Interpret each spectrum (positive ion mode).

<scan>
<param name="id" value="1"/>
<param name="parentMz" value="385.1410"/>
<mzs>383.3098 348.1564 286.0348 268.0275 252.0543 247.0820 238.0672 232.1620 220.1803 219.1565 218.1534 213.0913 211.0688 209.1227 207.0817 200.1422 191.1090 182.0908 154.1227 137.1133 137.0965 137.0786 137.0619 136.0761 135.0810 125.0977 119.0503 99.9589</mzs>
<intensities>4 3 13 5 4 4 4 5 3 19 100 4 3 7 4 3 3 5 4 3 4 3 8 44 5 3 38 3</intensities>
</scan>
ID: Fragments with one fitting formula: 136.0761 C8H10NO+, 135.0810 C9H11O+. Possible markers: 136.0761 (tyrosine immonium). Formula: undetermined. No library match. Elutes at 266 s.

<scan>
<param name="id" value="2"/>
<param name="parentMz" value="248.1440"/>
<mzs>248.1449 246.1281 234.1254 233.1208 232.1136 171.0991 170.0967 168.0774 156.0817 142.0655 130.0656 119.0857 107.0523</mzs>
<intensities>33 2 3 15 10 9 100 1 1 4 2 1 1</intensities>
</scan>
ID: Best ion formula, uncertain: C18H18N+. This scan alone may not settle the call. (p = 0.67). Elutes at 268 s.
Peak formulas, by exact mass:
142.0655 C10H8N+ (loss of C8H10)
170.0967 C12H12N+ (loss of C6H6)
248.1449 C18H18N+ (precursor)

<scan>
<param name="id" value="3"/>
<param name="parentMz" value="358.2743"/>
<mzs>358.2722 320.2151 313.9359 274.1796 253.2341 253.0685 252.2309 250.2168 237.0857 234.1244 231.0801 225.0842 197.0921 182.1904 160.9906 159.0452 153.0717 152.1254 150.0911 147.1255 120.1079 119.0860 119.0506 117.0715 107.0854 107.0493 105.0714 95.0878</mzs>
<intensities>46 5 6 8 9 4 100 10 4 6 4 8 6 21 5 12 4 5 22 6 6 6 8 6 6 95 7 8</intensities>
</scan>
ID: Best ion formula, uncertain: C23H36NO2+. (p = 0.77). Elutes at 274 s.
Peak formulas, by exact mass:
107.0493 C7H7O+
107.0854 C8H11+
119.0860 C9H11+
150.0911 C9H12NO+
182.1904 C12H24N+ (loss of C11H12O2)
250.2168 C16H28NO+ (loss of C7H8O)
252.2309 C16H30NO+ (loss of C7H6O)
274.1796 C17H24NO2+ (loss of C6H12)
358.2722 C23H36NO2+ (precursor)

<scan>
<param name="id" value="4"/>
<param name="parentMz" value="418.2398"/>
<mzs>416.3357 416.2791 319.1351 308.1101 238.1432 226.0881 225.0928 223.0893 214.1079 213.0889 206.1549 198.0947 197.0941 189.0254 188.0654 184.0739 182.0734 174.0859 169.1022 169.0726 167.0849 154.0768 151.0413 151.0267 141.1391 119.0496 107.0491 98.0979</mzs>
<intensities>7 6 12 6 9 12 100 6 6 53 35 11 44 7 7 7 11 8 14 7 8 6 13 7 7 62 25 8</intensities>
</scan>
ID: Fragments with one fitting formula: 174.0859 C6H12N3O3+, 141.1391 C8H17N2+. Ranked ion formulas (unconfirmed): C24H36NO3S+ (score 0.41, explains 87%). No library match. Elutes at 278 s.

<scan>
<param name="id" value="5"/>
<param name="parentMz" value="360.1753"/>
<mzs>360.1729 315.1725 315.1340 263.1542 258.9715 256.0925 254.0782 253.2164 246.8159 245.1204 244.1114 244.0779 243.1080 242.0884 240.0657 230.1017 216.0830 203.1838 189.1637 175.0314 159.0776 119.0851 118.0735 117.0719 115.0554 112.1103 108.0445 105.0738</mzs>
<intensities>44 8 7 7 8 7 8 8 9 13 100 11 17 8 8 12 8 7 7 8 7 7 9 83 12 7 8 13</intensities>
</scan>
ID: Fragments with one fitting formula: 119.0851 C9H11+. Formula: undetermined. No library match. Elutes at 279 s.

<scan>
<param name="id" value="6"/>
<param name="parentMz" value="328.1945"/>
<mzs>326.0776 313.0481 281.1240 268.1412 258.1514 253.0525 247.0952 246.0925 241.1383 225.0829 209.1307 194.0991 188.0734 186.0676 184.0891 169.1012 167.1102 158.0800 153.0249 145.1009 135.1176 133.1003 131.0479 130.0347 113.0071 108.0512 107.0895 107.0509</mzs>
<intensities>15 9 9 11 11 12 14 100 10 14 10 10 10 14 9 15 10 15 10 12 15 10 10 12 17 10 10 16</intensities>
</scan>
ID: Fragments with one fitting formula: 135.1176 C10H15+. Formula: undetermined. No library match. Elutes at 279 s.

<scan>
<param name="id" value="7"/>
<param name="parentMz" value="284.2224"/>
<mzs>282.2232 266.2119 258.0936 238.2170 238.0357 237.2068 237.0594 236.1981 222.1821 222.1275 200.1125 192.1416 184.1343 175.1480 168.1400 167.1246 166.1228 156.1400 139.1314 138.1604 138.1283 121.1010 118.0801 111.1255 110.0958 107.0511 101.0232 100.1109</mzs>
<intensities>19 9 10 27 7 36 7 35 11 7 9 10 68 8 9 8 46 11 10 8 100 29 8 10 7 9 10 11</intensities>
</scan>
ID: Ion C16H30NO3+, likely [M+H]+ of C16H29NO3; structure open. (p = 0.80). Elutes at 280 s.
Peak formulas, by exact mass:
100.1109 C6H14N+ (loss of C10H16O3)
101.0232 C4H5O3+ (loss of C12H25N)
110.0958 C7H12N+ (loss of C9H18O3)
121.1010 C9H13+ (loss of C7H17NO3)
138.1283 C9H16N+ (loss of C7H14O3)
166.1228 C10H16NO+ (loss of C6H14O2)
175.1480 C13H19+ (loss of C3H11NO3)
184.1343 C10H18NO2+ (loss of C6H12O)
238.2170 C15H28NO+ (loss of CH2O2)
266.2119 C16H28NO2+ (loss of H2O)

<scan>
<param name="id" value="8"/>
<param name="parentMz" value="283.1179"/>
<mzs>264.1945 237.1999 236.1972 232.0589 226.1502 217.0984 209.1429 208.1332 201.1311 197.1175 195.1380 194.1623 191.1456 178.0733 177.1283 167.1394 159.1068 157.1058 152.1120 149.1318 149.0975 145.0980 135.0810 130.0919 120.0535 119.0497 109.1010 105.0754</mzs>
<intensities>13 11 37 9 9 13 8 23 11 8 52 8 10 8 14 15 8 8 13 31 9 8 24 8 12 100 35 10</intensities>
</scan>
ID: Best ion formula, uncertain: C14H19O6+. (p = 0.57). Elutes at 283 s.
Peak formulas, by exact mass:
109.1010 C8H13+ (loss of C6H6O6)
119.0497 C8H7O+ (loss of C6H12O5)
135.0810 C9H11O+ (loss of C5H8O5)
149.1318 C11H17+ (loss of C3H2O6)
177.1283 C12H17O+ (loss of C2H2O5)
195.1380 C12H19O2+ (loss of C2O4)
197.1175 C11H17O3+ (loss of C3H2O3)

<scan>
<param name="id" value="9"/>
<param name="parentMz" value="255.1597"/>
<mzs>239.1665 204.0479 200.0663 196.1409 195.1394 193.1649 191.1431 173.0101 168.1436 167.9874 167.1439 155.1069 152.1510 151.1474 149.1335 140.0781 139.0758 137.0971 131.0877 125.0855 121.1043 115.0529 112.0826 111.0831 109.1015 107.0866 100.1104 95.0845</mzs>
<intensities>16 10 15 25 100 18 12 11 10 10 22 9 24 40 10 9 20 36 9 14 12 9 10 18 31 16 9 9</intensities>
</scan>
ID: Best ion formula, uncertain: C14H23O4+. Elutes at 284 s.

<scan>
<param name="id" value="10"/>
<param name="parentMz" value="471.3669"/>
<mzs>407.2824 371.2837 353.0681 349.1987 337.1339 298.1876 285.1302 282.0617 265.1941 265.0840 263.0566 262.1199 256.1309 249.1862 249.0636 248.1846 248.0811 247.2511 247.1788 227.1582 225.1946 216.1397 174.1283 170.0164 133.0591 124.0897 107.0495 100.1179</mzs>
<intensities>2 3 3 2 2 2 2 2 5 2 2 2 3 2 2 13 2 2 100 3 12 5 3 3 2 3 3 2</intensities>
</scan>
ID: Tentatively Dicyclohexylurea, O=C(NC1CCCCC1)NC1CCCCC1 (C13H24N2O, [2M+Na]+). This ion alone may not settle the call. (p = 0.64). Elutes at 286 s.

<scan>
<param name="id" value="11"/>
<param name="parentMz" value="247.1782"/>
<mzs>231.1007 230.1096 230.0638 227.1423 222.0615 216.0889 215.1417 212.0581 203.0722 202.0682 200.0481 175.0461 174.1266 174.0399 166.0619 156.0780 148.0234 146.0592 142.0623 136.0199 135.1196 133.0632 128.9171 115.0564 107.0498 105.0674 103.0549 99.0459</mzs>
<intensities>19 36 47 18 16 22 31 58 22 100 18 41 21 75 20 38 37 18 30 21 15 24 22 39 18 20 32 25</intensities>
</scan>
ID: Best ion formula, uncertain: C13H24N2NaO+. This ion alone may not settle the call. Some main peaks are unassigned, so the spectrum may be mixed. Elutes at 287 s.

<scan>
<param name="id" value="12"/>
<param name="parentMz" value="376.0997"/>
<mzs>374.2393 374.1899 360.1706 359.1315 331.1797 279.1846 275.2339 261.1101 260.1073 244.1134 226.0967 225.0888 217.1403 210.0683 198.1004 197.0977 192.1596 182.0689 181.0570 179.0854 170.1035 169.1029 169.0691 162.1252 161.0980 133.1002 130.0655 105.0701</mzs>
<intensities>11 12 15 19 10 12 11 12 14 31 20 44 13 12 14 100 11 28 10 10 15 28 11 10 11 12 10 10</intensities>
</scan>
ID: Fragments with one fitting formula: 130.0655 C9H8N+, 105.0701 C8H9+. Formula: undetermined. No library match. Elutes at 292 s.

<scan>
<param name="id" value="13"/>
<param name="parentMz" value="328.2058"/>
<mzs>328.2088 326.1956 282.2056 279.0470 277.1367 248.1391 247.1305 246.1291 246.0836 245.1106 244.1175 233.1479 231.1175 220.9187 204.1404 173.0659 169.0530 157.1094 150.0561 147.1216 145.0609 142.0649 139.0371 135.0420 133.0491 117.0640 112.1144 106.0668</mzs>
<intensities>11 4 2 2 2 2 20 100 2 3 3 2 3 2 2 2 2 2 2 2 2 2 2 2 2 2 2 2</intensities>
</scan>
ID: Best ion formula, uncertain: C24H26N+. (p = 0.57). Elutes at 292 s.
Peak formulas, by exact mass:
246.1291 C18H16N+ (loss of C6H10)
328.2088 C24H26N+ (precursor)

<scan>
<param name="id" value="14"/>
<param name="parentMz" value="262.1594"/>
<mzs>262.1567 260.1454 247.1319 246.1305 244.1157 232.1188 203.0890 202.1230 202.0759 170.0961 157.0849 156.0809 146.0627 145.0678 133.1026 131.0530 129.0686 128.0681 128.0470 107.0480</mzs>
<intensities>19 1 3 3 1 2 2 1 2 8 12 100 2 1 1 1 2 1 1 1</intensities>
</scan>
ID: Ranked ion formulas (unconfirmed): C19H20N+ (score 0.95, explains 42%). Top candidate: [M+H]+ of C19H19N. Assuming C19H20N+: assigned ions: 170.0961 C12H12N+, 156.0809 C11H10N+. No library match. Elutes at 294 s.

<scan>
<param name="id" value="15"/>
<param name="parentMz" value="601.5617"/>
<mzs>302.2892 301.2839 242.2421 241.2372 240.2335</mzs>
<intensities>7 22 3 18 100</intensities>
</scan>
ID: Best ion formula, uncertain: C34H73N4O4+. (p = 0.87). Elutes at 297 s.
Possible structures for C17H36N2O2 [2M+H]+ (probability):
lauramidopropyl dimethylamine oxide, CCCCCCCCCCCC(=O)NCCC[N+](C)(C)[O-], p=0.30
something else, p=0.70
Peak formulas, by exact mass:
240.2335 C15H30NO+
301.2839 C17H37N2O2+

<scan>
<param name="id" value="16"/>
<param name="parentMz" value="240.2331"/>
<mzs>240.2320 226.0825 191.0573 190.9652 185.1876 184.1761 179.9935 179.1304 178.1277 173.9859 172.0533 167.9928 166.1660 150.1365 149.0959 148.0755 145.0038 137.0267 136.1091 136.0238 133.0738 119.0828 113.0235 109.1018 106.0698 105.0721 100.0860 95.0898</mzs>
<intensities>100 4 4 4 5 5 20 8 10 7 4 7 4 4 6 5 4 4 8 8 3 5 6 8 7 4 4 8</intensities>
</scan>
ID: Best ion formula, uncertain: C15H30NO+. This scan alone may not settle the call. Elutes at 298 s.

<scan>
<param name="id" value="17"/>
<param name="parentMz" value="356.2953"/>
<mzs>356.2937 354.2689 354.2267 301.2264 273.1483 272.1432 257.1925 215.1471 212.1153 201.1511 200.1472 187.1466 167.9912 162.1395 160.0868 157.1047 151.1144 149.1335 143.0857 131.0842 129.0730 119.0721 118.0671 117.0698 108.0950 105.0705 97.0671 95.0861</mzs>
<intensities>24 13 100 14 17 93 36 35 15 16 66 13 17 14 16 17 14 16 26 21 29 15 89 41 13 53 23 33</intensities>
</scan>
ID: Fragments with one fitting formula: 149.1335 C11H17+, 143.0857 C11H11+, 117.0698 C9H9+, 105.0705 C8H9+, 95.0861 C7H11+. Formula: undetermined. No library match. Elutes at 301 s.

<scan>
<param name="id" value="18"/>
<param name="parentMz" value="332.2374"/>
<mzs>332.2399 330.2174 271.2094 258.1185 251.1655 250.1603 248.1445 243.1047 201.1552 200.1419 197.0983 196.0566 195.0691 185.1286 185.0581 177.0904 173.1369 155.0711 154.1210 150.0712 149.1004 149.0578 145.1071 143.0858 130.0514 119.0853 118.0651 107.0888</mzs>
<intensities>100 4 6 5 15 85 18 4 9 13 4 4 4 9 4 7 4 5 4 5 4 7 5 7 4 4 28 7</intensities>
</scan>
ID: Ranked ion formulas (unconfirmed): C24H30N+ (score 0.85, explains 46%); C21H34NS+ (score 0.09, explains 49%). Assuming C24H30N+: assigned ions: 250.1603 C18H20N+, 248.1445 C18H18N+, 200.1419 C14H18N+, 143.0858 C11H11+, 119.0853 C9H11+, 118.0651 C8H8N+. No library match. Elutes at 305 s.

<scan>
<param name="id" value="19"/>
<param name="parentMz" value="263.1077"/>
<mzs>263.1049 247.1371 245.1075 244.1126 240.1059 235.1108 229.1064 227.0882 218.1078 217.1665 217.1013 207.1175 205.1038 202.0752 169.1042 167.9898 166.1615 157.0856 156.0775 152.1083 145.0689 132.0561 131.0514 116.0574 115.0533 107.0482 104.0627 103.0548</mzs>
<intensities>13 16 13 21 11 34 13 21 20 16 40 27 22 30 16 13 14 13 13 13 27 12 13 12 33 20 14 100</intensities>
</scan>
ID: Neutral losses: CH2O2 to 217.1013. Fragments with one fitting formula: 103.0548 C8H7+. Ranked ion formulas (unconfirmed): C10H19N2O4S+ (score 0.22, explains 66%). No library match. Elutes at 307 s.

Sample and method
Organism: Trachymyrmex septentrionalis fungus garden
Acquired on: maXis
Extract: DCM:MeOH 2:1
Material: fungus garden
Method: C18 UHPLC, maXis Q-TOF ESI
Dataset: 20180213 NSF FGA metadata MassIVE
Repository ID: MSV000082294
